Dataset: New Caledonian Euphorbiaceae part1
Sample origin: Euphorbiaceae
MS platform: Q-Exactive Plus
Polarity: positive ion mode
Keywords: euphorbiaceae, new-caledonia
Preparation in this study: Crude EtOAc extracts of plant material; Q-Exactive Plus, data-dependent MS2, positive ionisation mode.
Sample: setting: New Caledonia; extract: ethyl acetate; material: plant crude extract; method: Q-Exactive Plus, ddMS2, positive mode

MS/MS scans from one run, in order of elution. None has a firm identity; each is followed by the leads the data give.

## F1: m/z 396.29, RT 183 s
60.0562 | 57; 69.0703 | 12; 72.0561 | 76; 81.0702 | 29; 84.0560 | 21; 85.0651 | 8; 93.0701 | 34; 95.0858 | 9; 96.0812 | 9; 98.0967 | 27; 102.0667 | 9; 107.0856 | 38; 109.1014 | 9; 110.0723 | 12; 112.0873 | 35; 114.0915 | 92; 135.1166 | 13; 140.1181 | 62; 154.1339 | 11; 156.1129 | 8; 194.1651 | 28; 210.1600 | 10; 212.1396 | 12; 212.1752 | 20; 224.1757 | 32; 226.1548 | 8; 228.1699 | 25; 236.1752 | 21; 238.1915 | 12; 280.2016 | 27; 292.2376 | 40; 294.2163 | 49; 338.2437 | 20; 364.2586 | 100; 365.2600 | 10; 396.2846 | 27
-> By mass alone: 140.1181 C7H14N3+, 114.0915 C6H12NO+, 112.0873 C5H10N3+, 107.0856 C8H11+, 98.0967 C6H12N+, 93.0701 C7H9+, 84.0560 C3H6N3+, 81.0702 C6H9+.

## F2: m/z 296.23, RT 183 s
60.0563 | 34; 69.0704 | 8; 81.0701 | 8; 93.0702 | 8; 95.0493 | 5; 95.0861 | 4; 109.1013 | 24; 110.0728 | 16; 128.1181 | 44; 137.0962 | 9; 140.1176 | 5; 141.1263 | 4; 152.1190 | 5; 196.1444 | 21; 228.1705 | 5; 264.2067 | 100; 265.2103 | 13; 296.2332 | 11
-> By mass alone: 128.1181 C6H14N3+, 95.0493 C6H7O+, 93.0702 C7H9+, 81.0701 C6H9+, 69.0704 C5H9+.

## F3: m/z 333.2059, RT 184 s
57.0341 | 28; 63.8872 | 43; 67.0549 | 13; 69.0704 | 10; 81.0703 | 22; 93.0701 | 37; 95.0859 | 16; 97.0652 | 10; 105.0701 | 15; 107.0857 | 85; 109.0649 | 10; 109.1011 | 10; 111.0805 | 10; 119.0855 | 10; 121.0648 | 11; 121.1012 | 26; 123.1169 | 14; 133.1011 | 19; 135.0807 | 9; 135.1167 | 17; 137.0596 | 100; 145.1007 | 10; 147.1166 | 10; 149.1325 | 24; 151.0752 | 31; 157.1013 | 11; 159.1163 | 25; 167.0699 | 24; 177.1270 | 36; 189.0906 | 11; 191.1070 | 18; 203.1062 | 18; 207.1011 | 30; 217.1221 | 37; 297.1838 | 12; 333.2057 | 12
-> By mass alone: 149.1325 C11H17+, 133.1011 C10H13+, 107.0857 C8H11+, 105.0701 C8H9+, 95.0859 C7H11+, 93.0701 C7H9+, 81.0703 C6H9+, 57.0341 C3H5O+.

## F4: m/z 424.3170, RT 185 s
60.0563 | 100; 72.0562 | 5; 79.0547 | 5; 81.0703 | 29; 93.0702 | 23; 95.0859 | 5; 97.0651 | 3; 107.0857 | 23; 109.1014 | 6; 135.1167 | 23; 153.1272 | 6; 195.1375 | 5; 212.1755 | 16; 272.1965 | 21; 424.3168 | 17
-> By mass alone: 109.1014 C8H13+, 107.0857 C8H11+, 93.0702 C7H9+, 81.0703 C6H9+.

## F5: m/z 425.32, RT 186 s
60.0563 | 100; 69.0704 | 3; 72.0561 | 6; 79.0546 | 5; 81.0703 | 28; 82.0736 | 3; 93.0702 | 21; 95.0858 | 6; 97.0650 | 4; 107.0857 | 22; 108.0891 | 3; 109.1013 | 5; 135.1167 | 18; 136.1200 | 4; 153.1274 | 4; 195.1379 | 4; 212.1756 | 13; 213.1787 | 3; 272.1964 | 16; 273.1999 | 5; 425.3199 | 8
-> C23H42N3O4+; most likely C23H41N3O4 as [M+H]+. No structure assigned. Likely class: Prenol lipids. The selected precursor is its M+1 isotope peak.

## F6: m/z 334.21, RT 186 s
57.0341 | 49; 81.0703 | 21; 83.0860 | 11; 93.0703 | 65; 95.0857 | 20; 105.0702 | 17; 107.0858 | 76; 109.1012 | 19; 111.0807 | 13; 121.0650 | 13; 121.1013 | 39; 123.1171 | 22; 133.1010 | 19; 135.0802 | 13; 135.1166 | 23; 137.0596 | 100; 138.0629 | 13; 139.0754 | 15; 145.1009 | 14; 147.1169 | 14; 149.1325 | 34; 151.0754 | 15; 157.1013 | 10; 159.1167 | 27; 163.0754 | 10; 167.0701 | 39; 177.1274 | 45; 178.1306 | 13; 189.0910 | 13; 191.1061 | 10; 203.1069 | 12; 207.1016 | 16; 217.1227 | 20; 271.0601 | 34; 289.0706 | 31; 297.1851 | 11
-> Ion formula probably C20H29O4+. The selected precursor is its M+1 isotope peak.

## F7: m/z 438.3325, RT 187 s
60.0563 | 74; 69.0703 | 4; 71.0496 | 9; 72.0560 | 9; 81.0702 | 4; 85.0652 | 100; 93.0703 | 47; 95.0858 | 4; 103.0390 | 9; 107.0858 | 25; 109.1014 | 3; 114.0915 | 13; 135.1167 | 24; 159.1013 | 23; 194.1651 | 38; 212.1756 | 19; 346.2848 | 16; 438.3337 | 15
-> By mass alone: 114.0915 C6H12NO+, 107.0858 C8H11+, 103.0390 C4H7O3+, 93.0703 C7H9+, 85.0652 C5H9O+, 72.0560 C2H6N3+, 71.0496 C4H7O+.

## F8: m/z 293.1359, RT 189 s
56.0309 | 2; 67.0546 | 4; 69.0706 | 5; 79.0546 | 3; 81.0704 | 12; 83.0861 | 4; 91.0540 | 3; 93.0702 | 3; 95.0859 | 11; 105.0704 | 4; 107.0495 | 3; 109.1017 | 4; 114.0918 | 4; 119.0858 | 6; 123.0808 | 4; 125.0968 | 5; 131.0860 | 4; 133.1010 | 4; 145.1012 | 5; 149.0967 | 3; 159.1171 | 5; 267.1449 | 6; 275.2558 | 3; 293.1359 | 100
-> By mass alone: 131.0860 C10H11+, 125.0968 C8H13O+, 119.0858 C9H11+, 109.1017 C8H13+, 105.0704 C8H9+, 95.0859 C7H11+, 81.0704 C6H9+, 69.0706 C5H9+.

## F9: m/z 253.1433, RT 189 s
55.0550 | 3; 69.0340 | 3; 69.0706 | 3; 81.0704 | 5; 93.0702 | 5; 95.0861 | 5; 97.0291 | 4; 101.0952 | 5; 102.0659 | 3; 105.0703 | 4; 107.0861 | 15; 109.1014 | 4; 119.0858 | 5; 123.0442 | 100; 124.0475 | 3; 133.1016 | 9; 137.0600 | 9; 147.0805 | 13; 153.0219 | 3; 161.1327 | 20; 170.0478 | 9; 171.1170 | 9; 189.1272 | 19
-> By mass alone: 161.1327 C12H17+, 133.1016 C10H13+, 123.0442 C7H7O2+, 107.0861 C8H11+.

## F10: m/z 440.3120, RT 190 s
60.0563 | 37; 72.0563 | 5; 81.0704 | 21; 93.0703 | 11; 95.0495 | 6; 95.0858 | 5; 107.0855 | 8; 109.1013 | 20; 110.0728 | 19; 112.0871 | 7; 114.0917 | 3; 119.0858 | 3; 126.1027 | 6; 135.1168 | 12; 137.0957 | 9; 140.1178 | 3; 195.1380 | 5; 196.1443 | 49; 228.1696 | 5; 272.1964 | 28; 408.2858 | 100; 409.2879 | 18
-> By mass alone: 126.1027 C6H12N3+, 112.0871 C5H10N3+, 109.1013 C8H13+, 107.0855 C8H11+, 95.0495 C6H7O+, 93.0703 C7H9+, 81.0704 C6H9+.

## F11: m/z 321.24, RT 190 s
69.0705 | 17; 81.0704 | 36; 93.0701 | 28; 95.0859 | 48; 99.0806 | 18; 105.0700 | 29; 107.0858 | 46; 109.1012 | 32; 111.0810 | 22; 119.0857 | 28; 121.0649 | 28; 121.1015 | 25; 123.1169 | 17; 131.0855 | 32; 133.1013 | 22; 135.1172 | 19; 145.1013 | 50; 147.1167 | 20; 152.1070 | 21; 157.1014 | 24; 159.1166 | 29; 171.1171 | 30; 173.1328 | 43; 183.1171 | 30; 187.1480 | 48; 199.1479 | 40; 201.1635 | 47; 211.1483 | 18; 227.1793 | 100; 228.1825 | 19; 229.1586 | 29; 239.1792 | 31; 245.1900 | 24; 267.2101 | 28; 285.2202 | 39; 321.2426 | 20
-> By mass alone: 121.0649 C8H9O+, 119.0857 C9H11+, 109.1012 C8H13+, 107.0858 C8H11+, 105.0700 C8H9+, 95.0859 C7H11+, 93.0701 C7H9+, 81.0704 C6H9+.

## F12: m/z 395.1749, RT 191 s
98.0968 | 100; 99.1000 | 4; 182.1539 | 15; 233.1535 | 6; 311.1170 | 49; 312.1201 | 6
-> By mass alone: 98.0968 C6H12N+.

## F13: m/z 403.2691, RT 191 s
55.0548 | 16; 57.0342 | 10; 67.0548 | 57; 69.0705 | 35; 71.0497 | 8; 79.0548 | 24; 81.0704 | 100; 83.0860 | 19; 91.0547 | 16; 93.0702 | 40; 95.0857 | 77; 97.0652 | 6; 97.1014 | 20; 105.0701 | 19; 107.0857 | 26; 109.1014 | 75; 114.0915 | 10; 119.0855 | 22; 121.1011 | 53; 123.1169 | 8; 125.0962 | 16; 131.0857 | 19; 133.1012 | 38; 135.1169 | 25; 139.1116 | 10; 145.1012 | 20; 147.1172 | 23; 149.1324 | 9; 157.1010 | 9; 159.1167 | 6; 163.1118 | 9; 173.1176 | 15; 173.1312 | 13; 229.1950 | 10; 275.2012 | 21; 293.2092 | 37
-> By mass alone: 133.1012 C10H13+, 109.1014 C8H13+, 107.0857 C8H11+, 95.0857 C7H11+, 93.0702 C7H9+, 81.0704 C6H9+, 69.0705 C5H9+, 67.0548 C5H7+.

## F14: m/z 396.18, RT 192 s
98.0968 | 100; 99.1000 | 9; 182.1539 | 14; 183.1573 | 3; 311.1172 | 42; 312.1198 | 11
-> [M+H]+ of C18H26N4O4S; best candidate, uncertain: CC(C)CC(=O)N1CCCC(COc2cccc3c2C(N)=NS(=O)(=O)N3)C1. The selected precursor is its M+1 isotope peak.

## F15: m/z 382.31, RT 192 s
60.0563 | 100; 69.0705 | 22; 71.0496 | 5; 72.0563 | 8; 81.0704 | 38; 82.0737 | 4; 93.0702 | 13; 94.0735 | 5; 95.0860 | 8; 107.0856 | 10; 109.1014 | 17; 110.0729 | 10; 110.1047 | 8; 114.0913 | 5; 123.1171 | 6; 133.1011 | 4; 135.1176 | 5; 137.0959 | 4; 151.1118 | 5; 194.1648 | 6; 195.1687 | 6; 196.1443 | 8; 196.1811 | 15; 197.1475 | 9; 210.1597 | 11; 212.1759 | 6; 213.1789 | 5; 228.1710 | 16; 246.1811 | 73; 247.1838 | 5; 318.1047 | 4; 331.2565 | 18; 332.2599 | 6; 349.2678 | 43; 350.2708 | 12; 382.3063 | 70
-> By mass alone: 123.1171 C9H15+, 114.0913 C6H12NO+, 109.1014 C8H13+, 107.0856 C8H11+, 95.0860 C7H11+, 93.0702 C7H9+, 81.0704 C6H9+, 69.0705 C5H9+.

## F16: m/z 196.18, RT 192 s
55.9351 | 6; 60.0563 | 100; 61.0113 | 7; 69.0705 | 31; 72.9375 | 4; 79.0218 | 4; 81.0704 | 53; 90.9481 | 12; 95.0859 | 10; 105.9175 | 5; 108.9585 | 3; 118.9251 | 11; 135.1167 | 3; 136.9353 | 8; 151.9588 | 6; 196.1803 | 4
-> By mass alone: 95.0859 C7H11+, 81.0704 C6H9+, 69.0705 C5H9+.
